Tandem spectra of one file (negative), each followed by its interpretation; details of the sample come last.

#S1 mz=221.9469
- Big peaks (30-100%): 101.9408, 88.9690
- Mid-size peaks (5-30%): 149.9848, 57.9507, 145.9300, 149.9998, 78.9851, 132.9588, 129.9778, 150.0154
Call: Likely inorganic or metal-containing ion. Observed at 247 s. CE 35.

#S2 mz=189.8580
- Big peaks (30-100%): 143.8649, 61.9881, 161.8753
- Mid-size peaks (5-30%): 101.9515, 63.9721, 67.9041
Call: Likely inorganic or metal-containing ion. This scan alone may not settle the call. Observed at 248 s. CE 35.

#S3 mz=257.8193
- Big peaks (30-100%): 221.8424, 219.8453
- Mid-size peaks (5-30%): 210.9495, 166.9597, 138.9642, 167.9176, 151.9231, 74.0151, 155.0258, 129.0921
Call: Likely inorganic or metal-containing ion. Observed at 248 s. CE 35.

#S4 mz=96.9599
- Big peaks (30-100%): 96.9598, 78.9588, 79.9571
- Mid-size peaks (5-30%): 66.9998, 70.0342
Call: Likely inorganic or metal-containing ion. This scan alone may not settle the call. Observed at 248 s. CE 35.

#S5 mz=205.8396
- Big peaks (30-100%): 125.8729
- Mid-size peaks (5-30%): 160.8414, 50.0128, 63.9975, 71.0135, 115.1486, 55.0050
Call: Likely inorganic or metal-containing ion. This scan alone may not settle the call. Observed at 248 s. CE 35.

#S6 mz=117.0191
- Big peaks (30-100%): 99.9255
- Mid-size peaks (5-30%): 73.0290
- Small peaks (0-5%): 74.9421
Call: Best ion formula, uncertain: C4H5O4-. This scan alone may not settle the call. Some main peaks are unassigned, so the spectrum may be mixed. The spectrum may be mixed. Observed at 249 s. CE 35.

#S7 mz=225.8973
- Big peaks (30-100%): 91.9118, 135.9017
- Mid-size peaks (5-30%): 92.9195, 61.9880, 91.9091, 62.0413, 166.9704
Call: Likely inorganic or metal-containing ion. Observed at 249 s. CE 35.

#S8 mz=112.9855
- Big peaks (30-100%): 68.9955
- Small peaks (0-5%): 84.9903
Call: [M-H]- of C2HF3O2; best candidate, uncertain: Trifluoroacetic acid, O=C(O)C(F)(F)F. Observed at 249 s. CE 35.
Candidates for C2HF3O2 [M-H]-, with the chance of each: Trifluoroacetic acid, O=C(O)C(F)(F)F (60%); not listed (40%)
Peak formulas, by exact mass: m/z 68.9955 CF3- loss of CO2

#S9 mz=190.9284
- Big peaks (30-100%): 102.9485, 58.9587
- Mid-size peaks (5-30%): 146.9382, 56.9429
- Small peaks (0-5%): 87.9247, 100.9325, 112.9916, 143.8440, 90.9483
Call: Likely inorganic or metal-containing ion. Observed at 250 s. CE 35.

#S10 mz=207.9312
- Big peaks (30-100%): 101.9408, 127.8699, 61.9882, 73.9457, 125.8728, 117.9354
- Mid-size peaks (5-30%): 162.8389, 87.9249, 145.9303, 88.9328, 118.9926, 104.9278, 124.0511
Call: Likely inorganic or metal-containing ion. Observed at 250 s. CE 35.

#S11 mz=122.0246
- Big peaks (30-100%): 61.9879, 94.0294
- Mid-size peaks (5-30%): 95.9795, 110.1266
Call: Best ion formula, uncertain: C6H4NO2-. This scan alone may not settle the call. Some main peaks are unassigned, so the spectrum may be mixed. Observed at 250 s. CE 35.

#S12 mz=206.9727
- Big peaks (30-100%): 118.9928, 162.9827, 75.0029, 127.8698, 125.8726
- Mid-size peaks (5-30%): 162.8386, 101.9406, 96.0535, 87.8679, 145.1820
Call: Likely inorganic or metal-containing ion. Observed at 252 s. CE 35.

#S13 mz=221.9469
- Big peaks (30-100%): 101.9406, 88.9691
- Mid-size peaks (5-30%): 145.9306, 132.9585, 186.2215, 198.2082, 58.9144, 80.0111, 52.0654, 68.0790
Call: Likely inorganic or metal-containing ion. Observed at 252 s. CE 35.

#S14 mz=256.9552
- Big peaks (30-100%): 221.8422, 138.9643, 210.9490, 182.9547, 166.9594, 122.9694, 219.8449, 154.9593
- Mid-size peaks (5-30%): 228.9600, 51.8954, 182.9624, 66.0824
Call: Likely inorganic or metal-containing ion. Observed at 252 s. CE 35.

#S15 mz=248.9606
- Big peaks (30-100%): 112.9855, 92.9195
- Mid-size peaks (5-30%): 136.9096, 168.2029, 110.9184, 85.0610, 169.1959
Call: Likely inorganic or metal-containing ion. This scan alone may not settle the call. Observed at 252 s. CE 35.

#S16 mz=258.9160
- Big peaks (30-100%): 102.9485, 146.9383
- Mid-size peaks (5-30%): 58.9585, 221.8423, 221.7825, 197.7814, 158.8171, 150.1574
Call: Likely inorganic or metal-containing ion. Observed at 252 s. CE 35.

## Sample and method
Species: Vibrio cholerae
Instrument: Thermo Fusion Orbitrap
Strain: N16961 background
Method: rp neg
Material: bacterial cells
Genotype: wild type
This injection: sample source: Bacterial origin
Data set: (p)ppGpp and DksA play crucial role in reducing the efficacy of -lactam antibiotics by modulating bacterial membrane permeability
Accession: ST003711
